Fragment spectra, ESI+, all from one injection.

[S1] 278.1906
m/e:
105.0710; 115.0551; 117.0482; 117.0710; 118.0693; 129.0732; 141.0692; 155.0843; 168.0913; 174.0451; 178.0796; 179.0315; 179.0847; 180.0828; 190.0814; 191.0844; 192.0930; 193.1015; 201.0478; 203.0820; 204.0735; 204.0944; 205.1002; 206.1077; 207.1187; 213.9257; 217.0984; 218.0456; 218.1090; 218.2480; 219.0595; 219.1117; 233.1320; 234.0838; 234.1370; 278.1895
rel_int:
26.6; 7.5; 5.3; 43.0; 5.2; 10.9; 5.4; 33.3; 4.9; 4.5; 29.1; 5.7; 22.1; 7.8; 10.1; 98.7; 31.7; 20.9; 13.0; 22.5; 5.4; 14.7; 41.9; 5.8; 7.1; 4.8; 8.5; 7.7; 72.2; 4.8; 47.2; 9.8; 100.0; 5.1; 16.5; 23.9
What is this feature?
Composition C20H24N+; not identified further. A better scan would help confirm this. Elutes at 4.7 min.

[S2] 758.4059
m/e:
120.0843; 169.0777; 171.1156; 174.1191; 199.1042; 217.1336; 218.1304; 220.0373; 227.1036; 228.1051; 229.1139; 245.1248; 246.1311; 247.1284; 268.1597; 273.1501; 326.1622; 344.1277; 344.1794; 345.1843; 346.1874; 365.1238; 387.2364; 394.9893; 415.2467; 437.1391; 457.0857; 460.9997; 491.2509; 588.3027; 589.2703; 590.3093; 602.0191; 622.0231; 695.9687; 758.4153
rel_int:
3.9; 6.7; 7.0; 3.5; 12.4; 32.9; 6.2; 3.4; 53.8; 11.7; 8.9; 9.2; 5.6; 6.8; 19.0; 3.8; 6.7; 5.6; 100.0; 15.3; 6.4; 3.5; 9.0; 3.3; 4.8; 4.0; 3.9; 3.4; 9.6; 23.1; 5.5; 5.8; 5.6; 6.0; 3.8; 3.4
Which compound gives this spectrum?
Likely formula C37H55N7O10 ([M+H]+, ion C37H56N7O10+). Class: Carboxylic acids and derivatives. Elutes at 3.5 min.
Peaks: m/z 199.1042 C4H15N4O5+; m/z 217.1336 C13H17N2O+; m/z 229.1139 C5H17N4O6+; m/z 245.1248 C9H17N4O4+; m/z 246.1311 C7H16N7O3+; m/z 247.1284 C10H19N2O5+; m/z 326.1622 C17H20N5O2+; m/z 344.1277 C22H18NO3+; m/z 387.2364 C16H31N6O5+; m/z 491.2509 C24H35N4O7+; m/z 588.3027 C29H42N5O8+; m/z 758.4153 C37H56N7O10+ precursor
Candidates for C37H55N7O10 [M+H]+, with the chance of each: CC(NC(=O)C(N)C(C)C)C(=O)N1CCCC1C(=O)NC(Cc1ccccc1)C(=O)N1CCCC1C(=O)NC(CCC(=O)O)C(=O)NC(C(=O)O)C(C)C (in silico), p=0.22; not listed, p=0.78

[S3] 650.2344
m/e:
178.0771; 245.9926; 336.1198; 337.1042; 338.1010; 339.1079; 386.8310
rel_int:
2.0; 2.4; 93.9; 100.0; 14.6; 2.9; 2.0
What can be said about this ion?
Formula candidates: C29H42NNaO12P+ (score 0.21, explains 91%). Elutes at 5.6 min.

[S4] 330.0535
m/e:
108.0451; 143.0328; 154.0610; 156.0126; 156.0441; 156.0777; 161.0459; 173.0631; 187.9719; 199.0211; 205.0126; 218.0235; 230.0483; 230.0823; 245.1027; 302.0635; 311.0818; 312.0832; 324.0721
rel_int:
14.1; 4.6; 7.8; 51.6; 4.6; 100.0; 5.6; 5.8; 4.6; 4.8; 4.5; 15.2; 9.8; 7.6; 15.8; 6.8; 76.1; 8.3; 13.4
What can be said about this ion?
Low-mass fragments fit 108.0451 C6H6NO+. Elutes at 3.7 min.

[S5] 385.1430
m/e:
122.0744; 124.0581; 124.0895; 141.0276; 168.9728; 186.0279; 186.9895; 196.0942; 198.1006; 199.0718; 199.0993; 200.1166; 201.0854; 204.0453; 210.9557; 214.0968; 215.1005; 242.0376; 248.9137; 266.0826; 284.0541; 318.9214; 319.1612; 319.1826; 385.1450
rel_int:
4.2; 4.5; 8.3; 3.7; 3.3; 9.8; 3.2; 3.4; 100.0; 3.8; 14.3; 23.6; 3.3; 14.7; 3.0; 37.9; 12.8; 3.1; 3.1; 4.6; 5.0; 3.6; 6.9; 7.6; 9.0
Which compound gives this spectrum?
Tentative composition C18H21N6O2S+. A better scan would help confirm this. Elutes at 4.2 min.

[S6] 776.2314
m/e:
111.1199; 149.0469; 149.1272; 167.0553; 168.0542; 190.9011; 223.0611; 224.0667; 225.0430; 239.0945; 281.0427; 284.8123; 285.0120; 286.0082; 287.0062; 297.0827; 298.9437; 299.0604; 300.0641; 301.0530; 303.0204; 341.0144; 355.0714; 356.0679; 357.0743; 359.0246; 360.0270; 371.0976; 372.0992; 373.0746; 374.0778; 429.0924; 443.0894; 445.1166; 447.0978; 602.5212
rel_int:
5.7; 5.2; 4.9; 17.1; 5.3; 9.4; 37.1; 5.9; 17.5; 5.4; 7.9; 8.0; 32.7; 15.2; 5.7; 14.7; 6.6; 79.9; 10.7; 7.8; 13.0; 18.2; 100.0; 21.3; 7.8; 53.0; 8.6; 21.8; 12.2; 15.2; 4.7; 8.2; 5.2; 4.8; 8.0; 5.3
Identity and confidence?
Likely siloxane background ion. Elutes at 9.0 min.

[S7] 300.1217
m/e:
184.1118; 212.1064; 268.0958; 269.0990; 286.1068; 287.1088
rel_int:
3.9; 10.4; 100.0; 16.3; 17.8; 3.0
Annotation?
Likely formula C17H17NO4 ([M+H]+, ion C17H18NO4+). Elutes at 4.8 min.

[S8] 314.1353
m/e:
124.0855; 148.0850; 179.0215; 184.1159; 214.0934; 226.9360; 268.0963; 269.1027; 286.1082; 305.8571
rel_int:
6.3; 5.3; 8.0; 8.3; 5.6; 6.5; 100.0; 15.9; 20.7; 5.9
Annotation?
Formula candidates: C14H24N3OS2+ (score 0.13, explains 46%). Elutes at 6.3 min.

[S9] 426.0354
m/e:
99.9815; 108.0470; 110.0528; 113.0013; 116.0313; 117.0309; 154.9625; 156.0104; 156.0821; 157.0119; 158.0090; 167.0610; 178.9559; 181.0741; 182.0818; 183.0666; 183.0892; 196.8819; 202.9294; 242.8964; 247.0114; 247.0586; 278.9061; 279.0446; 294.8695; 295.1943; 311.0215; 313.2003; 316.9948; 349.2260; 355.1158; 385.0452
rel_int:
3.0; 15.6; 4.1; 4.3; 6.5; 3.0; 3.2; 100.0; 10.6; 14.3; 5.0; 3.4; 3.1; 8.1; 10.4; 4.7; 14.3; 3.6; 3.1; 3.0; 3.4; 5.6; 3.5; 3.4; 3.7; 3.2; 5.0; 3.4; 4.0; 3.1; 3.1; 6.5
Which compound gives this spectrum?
Likely formula C15H15N5O4S3 ([M+H]+, ion C15H16N5O4S3+). Elutes at 3.7 min.
Peaks: m/z 108.0470 C3H10NOS+; m/z 156.0104 C4H4N4OS+•; m/z 182.0818 C9H12NO3+; m/z 183.0666 C10H7N4+; m/z 183.0892 C9H13NO3+•
Candidates for C15H15N5O4S3 [M+H]+, with the chance of each: Cc1nnc(NS(=O)(=O)c2ccc(NS(=O)(=O)c3ccc(N)cc3)cc2)s1 (in silico), p=0.23; not listed, p=0.77

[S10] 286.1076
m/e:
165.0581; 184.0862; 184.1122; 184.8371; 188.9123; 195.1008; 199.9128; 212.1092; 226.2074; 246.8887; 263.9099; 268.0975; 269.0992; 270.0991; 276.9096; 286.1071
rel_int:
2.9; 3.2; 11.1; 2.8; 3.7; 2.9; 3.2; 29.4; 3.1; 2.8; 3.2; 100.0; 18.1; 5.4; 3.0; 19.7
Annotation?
Precursor loses H2O to 268.0975. Formula candidates: C16H16NO4+ (score 0.88, explains 31%). The first would be C16H15NO4 as [M+H]+. If C16H16NO4+: fragment formulas: 268.0975 C16H14NO3+, 184.1122 C13H14N+. Elutes at 4.7 min.

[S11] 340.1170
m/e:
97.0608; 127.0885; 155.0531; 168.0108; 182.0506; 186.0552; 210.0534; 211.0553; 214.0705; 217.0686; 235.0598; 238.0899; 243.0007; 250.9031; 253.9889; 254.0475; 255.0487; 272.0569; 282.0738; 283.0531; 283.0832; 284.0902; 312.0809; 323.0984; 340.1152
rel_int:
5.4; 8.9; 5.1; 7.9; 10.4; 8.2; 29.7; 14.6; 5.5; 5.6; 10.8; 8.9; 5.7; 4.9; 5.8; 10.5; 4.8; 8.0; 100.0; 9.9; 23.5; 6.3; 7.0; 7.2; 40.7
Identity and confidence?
Tentative composition C19H18NO5+. A better scan would help confirm this. Elutes at 3.1 min.

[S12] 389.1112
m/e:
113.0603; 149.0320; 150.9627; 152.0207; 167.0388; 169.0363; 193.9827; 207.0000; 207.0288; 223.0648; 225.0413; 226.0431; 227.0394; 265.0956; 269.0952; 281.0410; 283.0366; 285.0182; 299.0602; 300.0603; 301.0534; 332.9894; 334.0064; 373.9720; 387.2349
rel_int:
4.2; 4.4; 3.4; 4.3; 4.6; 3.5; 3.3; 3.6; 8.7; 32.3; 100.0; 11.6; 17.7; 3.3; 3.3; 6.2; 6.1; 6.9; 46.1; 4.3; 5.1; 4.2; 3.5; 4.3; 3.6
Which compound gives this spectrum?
Tentative composition C20H16F3N2O3+. Elutes at 6.4 min.
Peaks: m/z 113.0603 C6H9O2+; m/z 149.0320 C5H4F3N2+; m/z 223.0648 C11H10FNO3+•; m/z 225.0413 C13H7NO3+•; m/z 227.0394 C10H7F2NO3+•; m/z 281.0410 C17H7F2O2+; m/z 283.0366 C17H6F3O+

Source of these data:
Acquired on: Q Exactive
Sample metadata: run type: standard; material: standard mix
Title: Coral Organelles
Tags: Coral, non-targted metabolomics
